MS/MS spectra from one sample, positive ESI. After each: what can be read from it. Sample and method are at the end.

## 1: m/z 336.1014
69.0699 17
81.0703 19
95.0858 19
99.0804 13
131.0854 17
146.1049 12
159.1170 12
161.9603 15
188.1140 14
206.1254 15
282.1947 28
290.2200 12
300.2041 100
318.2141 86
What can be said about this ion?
Fragments with one fitting formula: 159.1170 C12H15+, 131.0854 C10H11+, 99.0804 C6H11O+, 95.0858 C7H11+, 81.0703 C6H9+, 69.0699 C5H9+. No formula scored well. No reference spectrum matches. The spectrum may be mixed. Retention time: 10.1 min. Collision energy 32.

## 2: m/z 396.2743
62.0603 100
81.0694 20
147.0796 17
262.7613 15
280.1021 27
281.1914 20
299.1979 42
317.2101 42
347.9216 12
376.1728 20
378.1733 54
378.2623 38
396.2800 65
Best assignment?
Composition C22H38NO5+; not identified further. Retention time: 10.3 min. Collision energy 32.

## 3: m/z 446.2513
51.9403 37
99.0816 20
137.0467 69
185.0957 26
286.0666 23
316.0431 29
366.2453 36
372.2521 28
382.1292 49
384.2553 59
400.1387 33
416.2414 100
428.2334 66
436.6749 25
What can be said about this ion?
Tentative composition C23H37NNaO6+. Another ion of the same compound would help confirm this. The spectrum may be mixed. Retention time: 10.3 min. Collision energy 32.

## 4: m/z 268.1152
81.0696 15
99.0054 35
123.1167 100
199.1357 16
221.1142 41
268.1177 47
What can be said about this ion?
Fragments with one fitting formula: 81.0696 C6H9+. Ranked ion formulas (unconfirmed): C11H17F3NO3+ (score 0.26, explains 87%); C11H19NNaO5+ (score 0.13, explains 87%). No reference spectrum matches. Retention time: 10.4 min. Collision energy 32.

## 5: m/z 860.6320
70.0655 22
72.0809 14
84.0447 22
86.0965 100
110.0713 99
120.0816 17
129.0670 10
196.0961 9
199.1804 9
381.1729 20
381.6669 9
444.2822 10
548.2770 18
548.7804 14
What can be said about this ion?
Fragments with one fitting formula: 110.0713 C5H8N3+, 86.0965 C5H12N+, 84.0447 C4H6NO+, 72.0809 C4H10N+, 70.0655 C4H8N+. No formula scored well. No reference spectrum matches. The spectrum may be mixed. Retention time: 10.4 min. Collision energy 32.

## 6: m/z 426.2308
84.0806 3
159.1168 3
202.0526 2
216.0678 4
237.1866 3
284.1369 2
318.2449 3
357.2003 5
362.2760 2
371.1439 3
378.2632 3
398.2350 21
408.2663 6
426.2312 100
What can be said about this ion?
Fragments with one fitting formula: 159.1168 C12H15+, 84.0806 C5H10N+. No formula scored well. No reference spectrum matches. Retention time: 10.5 min. Collision energy 32.

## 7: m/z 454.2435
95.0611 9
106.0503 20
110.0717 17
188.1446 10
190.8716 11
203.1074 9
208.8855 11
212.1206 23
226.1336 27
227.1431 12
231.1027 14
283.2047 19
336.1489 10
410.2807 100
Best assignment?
Tentative composition C23H36NO8+. Retention time: 10.5 min. Collision energy 32.

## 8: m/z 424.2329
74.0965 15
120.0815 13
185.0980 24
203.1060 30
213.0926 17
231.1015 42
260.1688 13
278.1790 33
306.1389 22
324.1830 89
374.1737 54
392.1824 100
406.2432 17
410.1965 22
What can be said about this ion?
Tentative composition C22H34NO7+. Retention time: 10.5 min. Collision energy 32.
Assigned peaks: 203.1060 = C13H15O2+ | 231.1015 = C14H15O3+ (C8H19NO4 lost) | 374.1737 = C21H26O6+• | 392.1824 = C21H28O7+•

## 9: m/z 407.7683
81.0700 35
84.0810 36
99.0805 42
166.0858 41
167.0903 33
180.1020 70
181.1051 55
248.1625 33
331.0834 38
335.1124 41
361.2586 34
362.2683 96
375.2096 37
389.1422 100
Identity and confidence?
Fragments with one fitting formula: 99.0805 C6H11O+, 84.0810 C5H10N+, 81.0700 C6H9+. No formula scored well. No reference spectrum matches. The spectrum may be mixed. Retention time: 10.5 min. Collision energy 32.

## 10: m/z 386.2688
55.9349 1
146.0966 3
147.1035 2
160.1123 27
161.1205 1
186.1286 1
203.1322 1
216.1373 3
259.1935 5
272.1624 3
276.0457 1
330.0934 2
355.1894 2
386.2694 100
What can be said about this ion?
Tentative composition C24H36NO3+. Retention time: 10.7 min. Collision energy 32.
Possible structures for C24H35NO3 [M+H]+ (probability): 0.05 CC(C)C(=O)Nc1cc2c(cc1C(C)C)CCC1C(C)(C(=O)O)CCCC21C | 0.04 CCCC(=O)Nc1cc2c(cc1C(C)C)CCC1C(C)(C(=O)O)CCCC21C | 0.03 CCCCCC(C)c1ccc(N2CCC(=O)C2CC=CCCCC(=O)O)cc1 | 0.88 not listed
Assigned peaks: 146.0966 = C10H12N+ | 160.1123 = C11H14N+ | 186.1286 = C13H16N+ | 259.1935 = C17H25NO+• | 386.2694 = C24H36NO3+ precursor

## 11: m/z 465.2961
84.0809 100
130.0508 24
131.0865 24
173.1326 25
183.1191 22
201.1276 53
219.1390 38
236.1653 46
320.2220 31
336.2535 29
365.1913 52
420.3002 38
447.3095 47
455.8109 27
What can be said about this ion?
Tentative composition C25H41N2O6+. A better scan would help confirm this. Retention time: 10.7 min. Collision energy 32.
Assigned peaks: 84.0809 = C5H10N+ | 130.0508 = C5H8NO3+ | 131.0865 = C10H11+ | 173.1326 = C13H17+ | 201.1276 = C14H17O+ | 219.1390 = C14H19O2+ | 236.1653 = C14H22NO2+ | 320.2220 = C19H30NO3+ (C6H11NO3 lost) | 336.2535 = C20H34NO3+ (C5H7NO3 lost)

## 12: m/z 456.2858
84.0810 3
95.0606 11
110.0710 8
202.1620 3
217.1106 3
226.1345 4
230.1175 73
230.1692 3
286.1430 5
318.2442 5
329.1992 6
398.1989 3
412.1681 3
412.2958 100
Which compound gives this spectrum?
Losses from the precursor: CO2 to 412.2958. Ranked ion formulas (unconfirmed): C26H38N3O4+ (score 0.73, explains 79%). The first would be C26H37N3O4 as [M+H]+. Assuming C26H38N3O4+: assigned ions: 412.2958 C25H38N3O2+, 318.2442 C20H32NO2+, 286.1430 C17H20NO3+, 230.1175 C14H16NO2+, 110.0710 C5H8N3+, 95.0606 C5H7N2+. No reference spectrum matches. Retention time: 10.7 min. Collision energy 32.

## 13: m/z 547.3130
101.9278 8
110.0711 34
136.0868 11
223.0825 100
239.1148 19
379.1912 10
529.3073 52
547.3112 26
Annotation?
Fragments with one fitting formula: 136.0868 C7H10N3+, 110.0711 C5H8N3+. No formula scored well. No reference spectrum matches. Retention time: 10.8 min. Collision energy 32.

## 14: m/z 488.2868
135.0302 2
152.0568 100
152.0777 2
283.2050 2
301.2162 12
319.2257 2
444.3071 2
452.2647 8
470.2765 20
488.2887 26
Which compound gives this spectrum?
Ion C25H38N5O5+, likely [M+H]+ of C25H37N5O5; structure open. Retention time: 10.8 min. Collision energy 32.
Possible structures for C25H37N5O5 [M+H]+ (probability): 0.21 CCCCCC(O)C=CC1C(O)CC(=O)C1CCCCCCC(=O)Nc1nc2[nH]cnc2c(=O)[nH]1 (in silico) | 0.79 not listed
Assigned peaks: 152.0568 = C5H6N5O+ | 301.2162 = C20H29O2+ (C5H9N5O3 lost) | 452.2647 = C25H34N5O3+ (2 H2O lost) | 470.2765 = C25H36N5O4+ (H2O lost) | 488.2887 = C25H38N5O5+ precursor

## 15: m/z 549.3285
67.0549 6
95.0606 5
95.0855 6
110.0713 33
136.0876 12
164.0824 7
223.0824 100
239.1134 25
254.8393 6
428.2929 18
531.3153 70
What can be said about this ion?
Fragments with one fitting formula: 110.0713 C5H8N3+, 95.0855 C7H11+. No formula scored well. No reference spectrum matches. Retention time: 10.9 min. Collision energy 32.

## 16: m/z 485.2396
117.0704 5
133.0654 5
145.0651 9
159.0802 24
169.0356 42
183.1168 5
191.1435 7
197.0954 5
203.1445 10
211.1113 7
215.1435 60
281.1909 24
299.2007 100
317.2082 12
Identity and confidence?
Ranked ion formulas (unconfirmed): C25H33N4O6+ (score 0.19, explains 87%). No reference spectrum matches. Retention time: 11.0 min. Collision energy 32.

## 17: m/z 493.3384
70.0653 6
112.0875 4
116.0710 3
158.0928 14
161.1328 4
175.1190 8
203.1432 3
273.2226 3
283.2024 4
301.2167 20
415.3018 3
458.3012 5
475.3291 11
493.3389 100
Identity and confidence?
Ion C26H45N4O5+, likely [M+H]+ of C26H44N4O5; structure open. Retention time: 11.0 min. Collision energy 32.
Possible structures for C26H44N4O5 [M+H]+ (probability): 0.15 CCCCCC(O)C=CC1C=CC(=O)C1CCCCCCC(=O)NC(CCCNC(=N)N)C(=O)O (in silico) | 0.85 not listed
Assigned peaks: 70.0653 = C4H8N+ | 112.0875 = C5H10N3+ | 116.0710 = C5H10NO2+ | 158.0928 = C6H12N3O2+ | 161.1328 = C12H17+ | 175.1190 = C6H15N4O2+ | 203.1432 = C14H19O+ | 283.2024 = C15H27N2O3+ | 301.2167 = C20H29O2+ (C6H16N4O3 lost) | 458.3012 = C26H40N3O4+ (H2O + NH3 lost) | 475.3291 = C26H43N4O4+ (H2O lost) | 493.3389 = C26H45N4O5+ precursor

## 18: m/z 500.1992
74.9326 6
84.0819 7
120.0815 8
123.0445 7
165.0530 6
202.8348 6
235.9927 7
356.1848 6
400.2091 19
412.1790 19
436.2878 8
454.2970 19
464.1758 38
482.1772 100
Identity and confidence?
Fragments with one fitting formula: 123.0445 C7H7O2+, 120.0815 C8H10N+. No formula scored well. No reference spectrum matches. Retention time: 11.1 min. Collision energy 32.

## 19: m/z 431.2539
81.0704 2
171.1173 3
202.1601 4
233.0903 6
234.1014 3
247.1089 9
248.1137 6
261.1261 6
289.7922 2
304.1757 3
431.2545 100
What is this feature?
Fragments with one fitting formula: 171.1173 C13H15+, 81.0704 C6H9+. No formula scored well. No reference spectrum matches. Retention time: 11.1 min. Collision energy 32.

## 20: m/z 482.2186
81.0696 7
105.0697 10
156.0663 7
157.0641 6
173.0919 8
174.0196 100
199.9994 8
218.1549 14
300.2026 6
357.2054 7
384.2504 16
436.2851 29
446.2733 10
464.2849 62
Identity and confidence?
Fragments with one fitting formula: 173.0919 C7H13N2O3+, 105.0697 C8H9+, 81.0696 C6H9+. No formula scored well. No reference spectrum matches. The spectrum may be mixed. Retention time: 11.2 min. Collision energy 32.

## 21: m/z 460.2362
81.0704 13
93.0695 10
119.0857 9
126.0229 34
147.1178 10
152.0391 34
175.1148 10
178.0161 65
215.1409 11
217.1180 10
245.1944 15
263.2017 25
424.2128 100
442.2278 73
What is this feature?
Fragments with one fitting formula: 119.0857 C9H11+, 93.0695 C7H9+, 81.0704 C6H9+. No formula scored well. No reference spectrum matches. Retention time: 11.2 min. Collision energy 32.

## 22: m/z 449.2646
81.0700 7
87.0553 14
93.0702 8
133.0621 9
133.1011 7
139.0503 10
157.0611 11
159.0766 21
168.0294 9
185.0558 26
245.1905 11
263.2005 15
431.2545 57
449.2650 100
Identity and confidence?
Losses from the precursor: H2O to 431.2545. Ranked ion formulas (unconfirmed): C24H37N2O6+ (score 0.90, explains 84%). The first would be C24H36N2O6 as [M+H]+. Assuming C24H37N2O6+: peaks explained: 431.2545 C24H35N2O5+, 263.2005 C17H27O2+, 245.1905 C17H25O+, 185.0558 C7H9N2O4+, 168.0294 C7H6NO4+, 159.0766 C6H11N2O3+, 157.0611 C6H9N2O3+, 139.0503 C6H7N2O2+, 133.1011 C10H13+, 93.0702 C7H9+, 87.0553 C3H7N2O+, 81.0700 C6H9+. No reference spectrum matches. Retention time: 11.2 min. Collision energy 32.

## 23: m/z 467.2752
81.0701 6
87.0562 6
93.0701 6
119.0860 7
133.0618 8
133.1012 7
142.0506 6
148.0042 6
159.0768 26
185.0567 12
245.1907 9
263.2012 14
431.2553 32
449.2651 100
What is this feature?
Losses from the precursor: H2O to 449.2651, 2 H2O to 431.2553. Fragments with one fitting formula: 159.0768 C6H11N2O3+, 133.1012 C10H13+, 119.0860 C9H11+, 93.0701 C7H9+, 81.0701 C6H9+. No formula scored well. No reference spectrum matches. Retention time: 11.2 min. Collision energy 32.

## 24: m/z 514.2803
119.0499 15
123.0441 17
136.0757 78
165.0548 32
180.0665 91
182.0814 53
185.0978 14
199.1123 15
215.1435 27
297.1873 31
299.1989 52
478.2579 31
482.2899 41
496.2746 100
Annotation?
Tentative composition C29H40NO7+. Retention time: 11.2 min. Collision energy 32.
Assigned peaks: 119.0499 = C8H7O+ | 123.0441 = C7H7O2+ | 136.0757 = C8H10NO+ | 165.0548 = C9H9O3+ | 180.0665 = C9H10NO3+ | 182.0814 = C9H12NO3+ | 199.1123 = C14H15O+ | 215.1435 = C15H19O+ | 478.2579 = C29H36NO5+ (2 H2O lost)

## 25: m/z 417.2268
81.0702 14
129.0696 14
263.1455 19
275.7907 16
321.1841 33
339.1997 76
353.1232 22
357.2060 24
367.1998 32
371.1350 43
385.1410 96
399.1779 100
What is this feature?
Losses from the precursor: C2H4O2 to 357.2060. Fragments with one fitting formula: 129.0696 C10H9+, 81.0702 C6H9+. No formula scored well. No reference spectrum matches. Retention time: 11.2 min. Collision energy 32.

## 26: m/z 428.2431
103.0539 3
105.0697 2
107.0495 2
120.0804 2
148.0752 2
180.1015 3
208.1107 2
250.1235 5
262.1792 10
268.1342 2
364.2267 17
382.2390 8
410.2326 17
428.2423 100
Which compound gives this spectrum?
Ion C25H34NO5+, likely [M+H]+ of C25H33NO5; structure open. Retention time: 11.3 min. Collision energy 32.
Assigned peaks: 103.0539 = C8H7+ | 105.0697 = C8H9+ | 107.0495 = C7H7O+ | 120.0804 = C8H10N+ | 148.0752 = C9H10NO+ | 180.1015 = C10H14NO2+ | 250.1235 = C17H16NO+ (C8H18O4 lost) | 268.1342 = C17H18NO2+ (C8H16O3 lost) | 364.2267 = C24H30NO2+ (CH2O2 + H2O lost) | 382.2390 = C24H32NO3+ (CH2O2 lost) | 410.2326 = C25H32NO4+ (H2O lost) | 428.2423 = C25H34NO5+ precursor

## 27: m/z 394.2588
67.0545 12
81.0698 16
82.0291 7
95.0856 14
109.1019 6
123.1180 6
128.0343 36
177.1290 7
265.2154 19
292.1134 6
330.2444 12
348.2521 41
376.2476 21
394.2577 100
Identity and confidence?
Ion C22H36NO5+, likely [M+H]+ of C22H35NO5; structure open. Retention time: 11.3 min. Collision energy 32.
Assigned peaks: 67.0545 = C5H7+ | 81.0698 = C6H9+ | 82.0291 = C4H4NO+ | 95.0856 = C7H11+ | 109.1019 = C8H13+ | 128.0343 = C5H6NO3+ | 265.2154 = C17H29O2+ (C5H7NO3 lost) | 376.2476 = C22H34NO4+ (H2O lost) | 394.2577 = C22H36NO5+ precursor

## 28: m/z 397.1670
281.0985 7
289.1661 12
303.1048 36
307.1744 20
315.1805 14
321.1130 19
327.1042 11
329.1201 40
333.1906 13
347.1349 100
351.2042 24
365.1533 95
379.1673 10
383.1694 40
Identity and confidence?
No formula scored well. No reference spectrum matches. Retention time: 11.3 min. Collision energy 32.

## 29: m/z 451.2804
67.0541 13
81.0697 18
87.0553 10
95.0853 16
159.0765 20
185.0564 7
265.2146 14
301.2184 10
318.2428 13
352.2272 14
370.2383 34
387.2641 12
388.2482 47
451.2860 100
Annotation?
Losses from the precursor: CH2O2 + H2O to 387.2641. Ranked ion formulas (unconfirmed): C24H39N2O6+ (score 0.88, explains 83%). The first would be C24H38N2O6 as [M+H]+. Assuming C24H39N2O6+: peaks explained: 388.2482 C23H34NO4+, 387.2641 C23H35N2O3+, 370.2383 C23H32NO3+, 352.2272 C23H30NO2+, 318.2428 C20H32NO2+, 185.0564 C7H9N2O4+, 159.0765 C6H11N2O3+, 95.0853 C7H11+, 87.0553 C3H7N2O+, 81.0697 C6H9+, 67.0541 C5H7+. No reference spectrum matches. Retention time: 11.4 min. Collision energy 32.

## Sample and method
Organism: Homo sapiens
Instrument: Thermo Q Exactive HF-X Orbitrap
Study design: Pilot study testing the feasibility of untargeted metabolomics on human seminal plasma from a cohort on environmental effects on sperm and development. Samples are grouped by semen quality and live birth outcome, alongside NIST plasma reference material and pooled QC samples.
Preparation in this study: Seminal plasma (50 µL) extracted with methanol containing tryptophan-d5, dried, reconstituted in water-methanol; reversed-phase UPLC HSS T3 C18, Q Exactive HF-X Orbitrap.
Material: seminal plasma
Birth outcome: Live birth
Clinical group: normal semen quality
Sample metadata: seminal quality: NSQ
Project: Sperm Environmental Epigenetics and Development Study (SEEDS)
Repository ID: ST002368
